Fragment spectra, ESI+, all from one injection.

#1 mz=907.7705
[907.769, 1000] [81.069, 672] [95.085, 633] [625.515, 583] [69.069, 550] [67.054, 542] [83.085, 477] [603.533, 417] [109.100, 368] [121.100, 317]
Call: By mass alone: 121.100 C9H13+, 109.100 C8H13+, 95.085 C7H11+, 83.085 C6H11+, 81.069 C6H9+, 69.069 C5H9+, 67.054 C5H7+. It comes off at 14.8 min.

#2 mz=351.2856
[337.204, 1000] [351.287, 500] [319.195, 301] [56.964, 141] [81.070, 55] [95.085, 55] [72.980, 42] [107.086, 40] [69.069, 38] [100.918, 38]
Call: By mass alone: 95.085 C7H11+, 81.070 C6H9+. It comes off at 14.8 min.

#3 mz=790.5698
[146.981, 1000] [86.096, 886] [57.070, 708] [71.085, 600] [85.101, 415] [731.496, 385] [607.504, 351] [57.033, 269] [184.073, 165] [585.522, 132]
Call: A weak lead: PC O-36:4, C44H82NO7P, [M+Na]+. It comes off at 14.8 min.
Assigned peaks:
  57.033 C3H5O+
  57.070 C4H9+
  71.085 C5H11+
  85.101 C6H13+
  86.096 C5H12N+
  146.981 C2H5NaO4P+
  585.522 C42H67N+•
  607.504 C41H67O3+ loss of C3H15NNaO4P
  731.496 C41H73NaO7P+ loss of C3H9N

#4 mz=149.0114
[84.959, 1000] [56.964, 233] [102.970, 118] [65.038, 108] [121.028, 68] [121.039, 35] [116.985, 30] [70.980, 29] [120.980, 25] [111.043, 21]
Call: Likely calcium adduct ion: CaC3H9O4+. A better scan would help confirm this. It comes off at 14.8 min.

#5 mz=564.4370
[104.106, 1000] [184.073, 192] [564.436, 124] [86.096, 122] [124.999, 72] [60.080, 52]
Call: Likely formula C30H62NO6P ([M+H]+, ion C30H63NO6P+). Class: Glycerophospholipids. It comes off at 14.8 min.
Assigned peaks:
  60.080 C3H10N+
  86.096 C5H12N+
  104.106 C5H14NO+
  124.999 C2H6O4P+
  184.073 C5H15NO4P+
  564.436 precursor

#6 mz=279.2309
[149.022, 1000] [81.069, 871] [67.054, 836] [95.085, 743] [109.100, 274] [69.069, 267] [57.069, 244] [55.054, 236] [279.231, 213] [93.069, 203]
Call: Composition C18H31O2+; not identified further. Class: Fatty Acyls. It comes off at 14.7 min.
Assigned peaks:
  55.054 C4H7+
  57.069 C4H9+
  67.054 C5H7+
  69.069 C5H9+
  81.069 C6H9+ loss of C12H22O2
  93.069 C7H9+ loss of C11H22O2
  95.085 C7H11+ loss of C11H20O2
  109.100 C8H13+ loss of C10H18O2
  279.231 precursor

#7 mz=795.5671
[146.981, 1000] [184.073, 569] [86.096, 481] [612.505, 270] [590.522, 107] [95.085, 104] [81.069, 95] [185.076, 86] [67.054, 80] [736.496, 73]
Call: Ion formula probably C45H81NO8P+. Class: Glycerophospholipids. The selected precursor is its M+1 isotope peak. It comes off at 14.7 min.

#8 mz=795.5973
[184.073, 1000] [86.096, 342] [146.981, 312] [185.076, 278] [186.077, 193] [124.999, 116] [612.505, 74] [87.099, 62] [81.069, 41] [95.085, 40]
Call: Ion formula probably C43H85N2NaO7P+. This ion alone may not settle the call. It comes off at 14.8 min.
Assigned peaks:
  81.069 C6H9+
  86.096 C5H12N+
  146.981 C2H5NaO4P+

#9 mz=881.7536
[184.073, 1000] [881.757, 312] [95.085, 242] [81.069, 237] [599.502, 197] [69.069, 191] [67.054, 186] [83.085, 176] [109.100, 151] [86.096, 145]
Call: By mass alone: 109.100 C8H13+, 95.085 C7H11+, 86.096 C5H12N+, 83.085 C6H11+, 81.069 C6H9+, 69.069 C5H9+, 67.054 C5H7+. It comes off at 14.8 min.

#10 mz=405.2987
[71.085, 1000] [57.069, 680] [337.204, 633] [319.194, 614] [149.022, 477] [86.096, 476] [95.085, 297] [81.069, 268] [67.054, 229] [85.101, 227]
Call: By mass alone: 95.085 C7H11+, 86.096 C5H12N+, 85.101 C6H13+, 81.069 C6H9+, 71.085 C5H11+, 67.054 C5H7+, 57.069 C4H9+. It comes off at 14.7 min.

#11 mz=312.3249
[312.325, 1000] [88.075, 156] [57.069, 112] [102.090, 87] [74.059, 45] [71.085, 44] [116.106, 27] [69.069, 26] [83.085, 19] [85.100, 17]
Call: Tentatively Icosanamide, CCCCCCCCCCCCCCCCCCCC(N)=O or a related isomer (C20H41NO, [M+H]+). Class: Fatty Acyls. It comes off at 14.8 min.
Chance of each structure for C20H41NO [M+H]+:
  Icosanamide, CCCCCCCCCCCCCCCCCCCC(N)=O: 0.35
  none of these: 0.65
Assigned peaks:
  57.069 C4H9+
  69.069 C5H9+
  71.085 C5H11+
  74.059 C3H8NO+
  83.085 C6H11+
  85.100 C6H13+
  88.075 C4H10NO+
  102.090 C5H12NO+
  116.106 C6H14NO+ loss of C14H28
  312.325 precursor

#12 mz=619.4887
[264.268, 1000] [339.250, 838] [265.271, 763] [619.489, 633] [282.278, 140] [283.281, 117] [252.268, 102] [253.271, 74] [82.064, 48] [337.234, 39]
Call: Ion formula probably C36H68NaO6+. A better scan would help confirm this. Much of the strong signal is not assigned to this ion. It comes off at 14.8 min.

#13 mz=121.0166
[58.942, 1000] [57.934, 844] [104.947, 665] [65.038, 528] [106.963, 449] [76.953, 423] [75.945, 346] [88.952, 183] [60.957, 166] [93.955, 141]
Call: Likely inorganic or metal-containing ion. It comes off at 14.8 min.

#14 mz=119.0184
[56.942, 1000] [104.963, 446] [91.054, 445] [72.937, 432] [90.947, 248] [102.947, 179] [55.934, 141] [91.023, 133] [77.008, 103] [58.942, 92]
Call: Likely inorganic or metal-containing ion. A better scan would help confirm this. It comes off at 14.7 min.

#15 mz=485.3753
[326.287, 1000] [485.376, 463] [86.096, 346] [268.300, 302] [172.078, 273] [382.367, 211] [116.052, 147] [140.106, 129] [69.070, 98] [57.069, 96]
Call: Likely formula C27H52N2O3S ([M+H]+, ion C27H53N2O3S+). It comes off at 14.7 min.

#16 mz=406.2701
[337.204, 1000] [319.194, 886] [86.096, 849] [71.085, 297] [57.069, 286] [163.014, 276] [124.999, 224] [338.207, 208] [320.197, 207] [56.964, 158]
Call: Ion formula probably C20H41NO5P+. It comes off at 14.7 min.

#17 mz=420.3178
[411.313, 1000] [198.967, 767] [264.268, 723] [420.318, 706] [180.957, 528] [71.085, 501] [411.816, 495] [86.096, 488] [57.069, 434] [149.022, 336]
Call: By mass alone: 86.096 C5H12N+, 71.085 C5H11+, 57.069 C4H9+. It comes off at 14.8 min.

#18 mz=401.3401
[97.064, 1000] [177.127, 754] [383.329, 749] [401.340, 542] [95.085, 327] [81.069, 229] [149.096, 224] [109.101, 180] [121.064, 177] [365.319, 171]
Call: Tentatively 7-alpha-hydroxy-4-cholesten-3-one, CC(C)CCCC(C)C1CCC2C3C(O)CC4=CC(=O)CCC4(C)C3CCC12C (C27H44O2, [M+H]+). Class: Steroids and steroid derivatives. It comes off at 14.8 min.
Chance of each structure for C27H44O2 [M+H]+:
  7-alpha-hydroxy-4-cholesten-3-one, CC(C)CCCC(C)C1CCC2C3C(O)CC4=CC(=O)CCC4(C)C3CCC12C: 0.53
  CC(C)CCCC(C)C1CC(O)C2C3CC=C4CC(=O)CCC4(C)C3CCC12C: 0.08
  CC(C)CCCC(C)C1CCC2C3CC(O)C4=CC(=O)CCC4(C)C3CCC12C: 0.06
  CC(C)CCCC(C)C1CCC2C3CCC4=CC(=O)CCC4(C)C3C(O)CC12C: 0.05
  CC(C)CCCC(C)C1CCC2C3CCC4=CC(=O)CC(O)C4(C)C3CCC12C: 0.04
  none of these: 0.24
Assigned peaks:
  81.069 C6H9+
  95.085 C7H11+
  97.064 C6H9O+
  109.101 C8H13+
  121.064 C8H9O+
  149.096 C10H13O+
  177.127 C12H17O+
  365.319 C27H41+ loss of 2 H2O
  383.329 C27H43O+ loss of H2O
  401.340 precursor

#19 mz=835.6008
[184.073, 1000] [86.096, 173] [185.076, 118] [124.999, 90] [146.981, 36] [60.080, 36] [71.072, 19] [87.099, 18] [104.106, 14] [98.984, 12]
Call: Likely the lipid PC 40:6 (C48H84NO8P, [M+H]+). The selected precursor is its M+1 isotope peak. It comes off at 14.8 min.

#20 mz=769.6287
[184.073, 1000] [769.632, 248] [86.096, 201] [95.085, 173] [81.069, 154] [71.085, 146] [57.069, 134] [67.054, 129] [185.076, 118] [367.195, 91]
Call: By mass alone: 95.085 C7H11+, 86.096 C5H12N+, 81.069 C6H9+, 71.085 C5H11+, 67.054 C5H7+, 57.069 C4H9+. It comes off at 14.7 min.

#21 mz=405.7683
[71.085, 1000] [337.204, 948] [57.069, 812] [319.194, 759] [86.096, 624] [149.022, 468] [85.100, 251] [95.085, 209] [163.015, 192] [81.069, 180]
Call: By mass alone: 95.085 C7H11+, 86.096 C5H12N+, 85.100 C6H13+, 81.069 C6H9+, 71.085 C5H11+, 57.069 C4H9+. It comes off at 14.7 min.

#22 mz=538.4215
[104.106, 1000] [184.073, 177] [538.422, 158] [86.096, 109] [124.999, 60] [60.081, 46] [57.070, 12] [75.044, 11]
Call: Likely formula C28H60NO6P ([M+H]+, ion C28H61NO6P+). Class: Glycerophospholipids. It comes off at 14.7 min.
Assigned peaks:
  60.081 C3H10N+
  86.096 C5H12N+
  104.106 C5H14NO+
  124.999 C2H6O4P+
  184.073 C5H15NO4P+
  538.422 precursor

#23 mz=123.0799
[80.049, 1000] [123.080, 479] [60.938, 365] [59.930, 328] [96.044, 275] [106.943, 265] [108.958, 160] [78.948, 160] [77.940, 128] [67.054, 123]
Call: Likely formula C8H10O ([M+H]+, ion C8H11O+). Much of the strong signal is not assigned to this ion. It comes off at 14.7 min.

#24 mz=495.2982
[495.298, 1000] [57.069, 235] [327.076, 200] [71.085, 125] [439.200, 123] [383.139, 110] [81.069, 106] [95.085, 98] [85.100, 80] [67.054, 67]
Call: By mass alone: 95.085 C7H11+, 85.100 C6H13+, 81.069 C6H9+, 71.085 C5H11+, 67.054 C5H7+, 57.069 C4H9+. It comes off at 14.7 min.

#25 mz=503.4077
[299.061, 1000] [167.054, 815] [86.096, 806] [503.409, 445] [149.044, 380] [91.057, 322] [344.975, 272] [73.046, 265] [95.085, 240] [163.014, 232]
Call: Likely siloxane background ion. It comes off at 14.7 min.

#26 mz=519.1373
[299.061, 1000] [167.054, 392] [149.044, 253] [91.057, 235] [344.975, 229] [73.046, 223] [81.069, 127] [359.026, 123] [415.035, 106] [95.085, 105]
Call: Likely siloxane background ion. It comes off at 14.7 min.

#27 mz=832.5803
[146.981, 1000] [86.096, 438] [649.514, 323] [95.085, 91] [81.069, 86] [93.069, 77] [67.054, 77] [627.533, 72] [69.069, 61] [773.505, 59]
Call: Likely formula C46H84NO8P ([M+Na]+, ion C46H84NNaO8P+). Class: Glycerophospholipids. It comes off at 14.8 min.
Assigned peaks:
  67.054 C5H7+
  69.069 C5H9+
  81.069 C6H9+
  86.096 C5H12N+
  93.069 C7H9+
  95.085 C7H11+
  146.981 C2H5NaO4P+
  773.505 C43H75NaO8P+ loss of C3H9N

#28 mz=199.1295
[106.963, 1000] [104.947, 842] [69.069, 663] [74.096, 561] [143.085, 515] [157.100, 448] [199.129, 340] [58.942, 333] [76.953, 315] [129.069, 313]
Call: By mass alone: 74.096 C4H12N+. It comes off at 14.8 min.

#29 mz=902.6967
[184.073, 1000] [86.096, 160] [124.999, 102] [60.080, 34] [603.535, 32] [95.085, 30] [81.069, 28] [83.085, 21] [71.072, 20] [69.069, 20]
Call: Likely formula C54H96NO7P ([M+H]+, ion C54H97NO7P+). A better scan would help confirm this. It comes off at 14.7 min.
Assigned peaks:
  86.096 C5H12N+
  124.999 C2H6O4P+
  184.073 C5H15NO4P+

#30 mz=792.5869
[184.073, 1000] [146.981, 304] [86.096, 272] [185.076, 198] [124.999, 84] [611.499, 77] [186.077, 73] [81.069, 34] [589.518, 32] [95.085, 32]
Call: Likely the lipid PC O-38:6 (C46H82NO7P, [M+H]+). It comes off at 14.8 min.
Assigned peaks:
  86.096 C5H12N+
  124.999 C2H6O4P+
  184.073 C5H15NO4P+
  611.499 C40H67O4+ loss of C6H16NO3P

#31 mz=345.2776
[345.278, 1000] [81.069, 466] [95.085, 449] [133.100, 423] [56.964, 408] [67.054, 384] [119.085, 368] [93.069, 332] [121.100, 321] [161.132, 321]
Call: A weak lead: FA 22:4;O methyl ester, C23H38O3, [M+H-H2O]+. It comes off at 14.8 min.
Assigned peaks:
  67.054 C5H7+
  81.069 C6H9+
  93.069 C7H9+
  95.085 C7H11+
  119.085 C9H11+
  121.100 C9H13+
  133.100 C10H13+
  161.132 C12H17+ loss of C11H20O2
  345.278 precursor

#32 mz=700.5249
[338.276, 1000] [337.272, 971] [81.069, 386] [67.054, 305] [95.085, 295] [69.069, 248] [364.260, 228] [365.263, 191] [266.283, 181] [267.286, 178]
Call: Composition C39H75NO7P+; not identified further. Class: Glycerophospholipids. It comes off at 14.7 min.
Assigned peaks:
  67.054 C5H7+
  69.069 C5H9+
  81.069 C6H9+
  95.085 C7H11+
  266.283 C18H36N+
  337.272 C21H37O3+
  364.260 C25H34NO+

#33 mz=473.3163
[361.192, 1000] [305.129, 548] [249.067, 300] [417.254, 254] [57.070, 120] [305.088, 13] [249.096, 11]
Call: Likely formula C29H45O3P ([M+H]+, ion C29H46O3P+). It comes off at 14.7 min.

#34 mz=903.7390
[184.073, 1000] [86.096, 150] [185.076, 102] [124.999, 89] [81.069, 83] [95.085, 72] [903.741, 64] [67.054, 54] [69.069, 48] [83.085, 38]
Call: By mass alone: 95.085 C7H11+, 86.096 C5H12N+, 81.069 C6H9+, 67.054 C5H7+. It comes off at 14.7 min.

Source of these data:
Species: Homo sapiens
Instrument: Orbitrap Fusion Lumos
Preparation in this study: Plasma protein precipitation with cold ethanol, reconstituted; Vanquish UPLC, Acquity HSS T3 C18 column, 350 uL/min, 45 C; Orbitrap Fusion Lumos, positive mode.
Extract: cold ethanol protein precipitation
Method: C18 HSS T3, positive mode
Material: plasma (NIST SRM 1950)
Dataset: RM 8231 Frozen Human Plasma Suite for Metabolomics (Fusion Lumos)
